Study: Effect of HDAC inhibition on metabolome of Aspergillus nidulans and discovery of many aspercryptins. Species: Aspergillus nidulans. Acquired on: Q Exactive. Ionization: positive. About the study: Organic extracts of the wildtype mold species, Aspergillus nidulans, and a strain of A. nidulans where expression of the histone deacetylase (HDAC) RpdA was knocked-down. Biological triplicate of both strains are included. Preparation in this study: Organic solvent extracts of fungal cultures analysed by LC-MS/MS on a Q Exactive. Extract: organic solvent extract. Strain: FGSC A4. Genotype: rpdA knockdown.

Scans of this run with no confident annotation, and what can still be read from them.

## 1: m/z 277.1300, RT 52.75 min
157.0495 [100] C7H9O4+, 259.0600 [14],
124.0521 [13] C7H8O2+•, 123.0443 [8] C7H7O2+,
125.0599 [8] C7H9O2+
-> Tentatively Triethyl citrate, CCOC(=O)CC(O)(CC(=O)OCC)C(=O)OCC or a related isomer (C12H20O7, [M+H]+).

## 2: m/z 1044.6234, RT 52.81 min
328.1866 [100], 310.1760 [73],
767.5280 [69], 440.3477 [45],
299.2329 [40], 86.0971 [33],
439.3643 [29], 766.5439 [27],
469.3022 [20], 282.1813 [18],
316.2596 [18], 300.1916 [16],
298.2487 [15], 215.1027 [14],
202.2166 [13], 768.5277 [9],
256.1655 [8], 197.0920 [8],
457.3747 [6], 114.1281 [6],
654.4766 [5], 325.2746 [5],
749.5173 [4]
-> Low-mass fragments fit 114.1281 C7H16N+, 86.0971 C5H12N+. Often a marker: 86.0971 (leucine or isoleucine immonium); isomers are possible.

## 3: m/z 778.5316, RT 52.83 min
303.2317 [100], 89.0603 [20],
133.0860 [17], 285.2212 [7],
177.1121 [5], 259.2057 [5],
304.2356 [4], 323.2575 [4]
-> Low-mass fragments fit 133.0860 C6H13O3+, 89.0603 C4H9O2+. Often a marker: 133.0860 (polyethylene glycol unit), 89.0603 (polyethylene glycol unit); isomers are possible.

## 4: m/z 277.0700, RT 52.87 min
157.0495 [100] C7H9O4+, 259.0600 [14] C14H11O5+ loss of H2O,
124.0521 [12] C7H8O2+•, 277.0708 [8] C14H13O6+ (precursor),
123.0443 [8] C7H7O2+, 125.0599 [7] C7H9O2+
-> Ion formula probably C14H13O6+.

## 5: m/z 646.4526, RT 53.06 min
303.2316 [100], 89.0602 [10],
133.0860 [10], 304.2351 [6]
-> C34H64NO10+; most likely C34H60O10 as [M+NH4]+. No structure assigned.

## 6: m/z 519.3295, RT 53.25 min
519.3293 [100] C28H48NaO7+ (precursor), 325.2737 [16] C20H37O3+,
299.0616 [7], 259.0601 [5],
307.2632 [4] C20H35O2+, 59.0500 [4] C3H7O+,
133.0860 [4], 89.0603 [4],
323.2581 [3] C20H35O3+, 209.0810 [3] C11H13O4+,
167.0556 [3] C5H11O6+, 300.0557 [3],
351.2894 [2], 433.2337 [2],
299.0515 [2], 117.0912 [2] C6H13O2+,
115.0757 [2] C6H11O2+, 344.9761 [2],
394.0647 [2], 395.0690 [1],
434.2364 [1], 415.0366 [1],
91.0579 [1], 245.2264 [1] C18H29+,
95.0860 [1] C7H11+, 263.2367 [1],
291.1743 [1], 456.1719 [1],
175.0004 [1] C7H4NaO4+, 474.1822 [1],
454.1726 [1], 195.0655 [1] C10H11O4+,
239.1495 [1] C10H23O6+, 281.0509 [1],
151.0388 [1] C8H7O3+, 109.1015 [1] C8H13+
-> Ion formula probably C28H48NaO7+.

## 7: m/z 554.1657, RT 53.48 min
277.0707 [100] C14H13O6+, 259.0601 [20] C14H11O5+,
261.0759 [13] C14H13O5+, 243.0653 [12] C14H11O4+,
125.0599 [9] C7H9O2+, 255.2319 [9],
278.0742 [5], 124.0521 [5],
275.0551 [4] C14H11O6+, 537.1396 [4] C28H25O11+ loss of NH3
-> Ion formula probably C28H28NO11+. This ion alone may not settle the call.

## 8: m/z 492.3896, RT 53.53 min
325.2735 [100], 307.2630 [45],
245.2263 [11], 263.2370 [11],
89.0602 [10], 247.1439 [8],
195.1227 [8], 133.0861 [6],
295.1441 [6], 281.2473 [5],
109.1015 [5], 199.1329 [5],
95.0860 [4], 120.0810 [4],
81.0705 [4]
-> C26H54NO7+; most likely C26H50O7 as [M+NH4]+. No structure assigned. Some main peaks are unassigned, so the spectrum may be mixed.

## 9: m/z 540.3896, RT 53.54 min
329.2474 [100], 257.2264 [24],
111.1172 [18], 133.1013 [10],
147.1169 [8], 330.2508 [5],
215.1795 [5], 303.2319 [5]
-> C30H54NO7+; most likely C30H50O7 as [M+NH4]+. No structure assigned. Some main peaks are unassigned, so the spectrum may be mixed.

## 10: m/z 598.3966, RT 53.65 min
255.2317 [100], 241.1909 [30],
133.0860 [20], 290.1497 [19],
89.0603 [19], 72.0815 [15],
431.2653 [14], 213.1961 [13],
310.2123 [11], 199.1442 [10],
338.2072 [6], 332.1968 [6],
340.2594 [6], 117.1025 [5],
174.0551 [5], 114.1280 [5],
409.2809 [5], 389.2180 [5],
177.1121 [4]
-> Low-mass fragments fit 133.0860 C6H13O3+, 117.1025 C5H13N2O+, 114.1280 C7H16N+, 89.0603 C4H9O2+, 72.0815 C4H10N+. Often a marker: 133.0860 (polyethylene glycol unit), 89.0603 (polyethylene glycol unit); isomers are possible.

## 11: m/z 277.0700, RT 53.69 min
157.0495 [100] C7H9O4+, 259.0600 [15] C14H11O5+ loss of H2O,
124.0521 [12] C7H8O2+•, 277.0707 [9] C14H13O6+ (precursor),
123.0443 [8] C7H7O2+, 125.0599 [8] C7H9O2+
-> Ion formula probably C14H13O6+.

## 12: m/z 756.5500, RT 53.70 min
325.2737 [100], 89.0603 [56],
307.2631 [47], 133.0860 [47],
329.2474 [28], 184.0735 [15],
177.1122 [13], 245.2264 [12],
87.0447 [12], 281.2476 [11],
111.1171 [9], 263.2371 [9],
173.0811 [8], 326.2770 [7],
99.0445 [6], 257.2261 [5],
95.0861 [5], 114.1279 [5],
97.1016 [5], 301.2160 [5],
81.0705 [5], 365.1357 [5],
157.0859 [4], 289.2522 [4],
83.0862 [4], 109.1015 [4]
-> Low-mass fragments fit 133.0860 C6H13O3+, 114.1279 C7H16N+, 111.1171 C8H15+, 99.0445 C5H7O2+, 97.1016 C7H13+, 95.0861 C7H11+, 89.0603 C4H9O2+, 87.0447 C4H7O2+. Often a marker: 133.0860 (polyethylene glycol unit), 89.0603 (polyethylene glycol unit); isomers are possible.

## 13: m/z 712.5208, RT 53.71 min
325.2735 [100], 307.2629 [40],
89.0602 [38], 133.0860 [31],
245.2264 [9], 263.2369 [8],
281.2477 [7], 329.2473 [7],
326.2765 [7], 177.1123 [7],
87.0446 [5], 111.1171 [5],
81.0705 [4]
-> C36H74NO12+; most likely C36H70O12 as [M+NH4]+. No structure assigned.

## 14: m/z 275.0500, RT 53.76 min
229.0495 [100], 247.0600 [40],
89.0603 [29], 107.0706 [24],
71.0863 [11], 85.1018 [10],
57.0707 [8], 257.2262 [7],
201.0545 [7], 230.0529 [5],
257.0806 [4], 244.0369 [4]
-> Reads as metal adduct ion.

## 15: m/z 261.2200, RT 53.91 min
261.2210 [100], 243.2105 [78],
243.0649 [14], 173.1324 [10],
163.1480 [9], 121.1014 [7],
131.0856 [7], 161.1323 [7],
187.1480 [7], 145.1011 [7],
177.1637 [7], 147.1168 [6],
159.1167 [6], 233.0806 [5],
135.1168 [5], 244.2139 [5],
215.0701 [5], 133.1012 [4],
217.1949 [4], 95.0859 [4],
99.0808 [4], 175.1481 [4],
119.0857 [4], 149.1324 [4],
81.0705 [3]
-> Ion formula C18H29O+; adduct and structure open.

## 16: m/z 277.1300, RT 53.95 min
157.0495 [100] C7H9O4+, 259.0600 [16],
124.0521 [14] C7H8O2+•, 125.0599 [8] C7H9O2+,
123.0443 [8] C7H7O2+
-> Tentatively Triethyl citrate, CCOC(=O)CC(O)(CC(=O)OCC)C(=O)OCC or a related isomer (C12H20O7, [M+H]+).
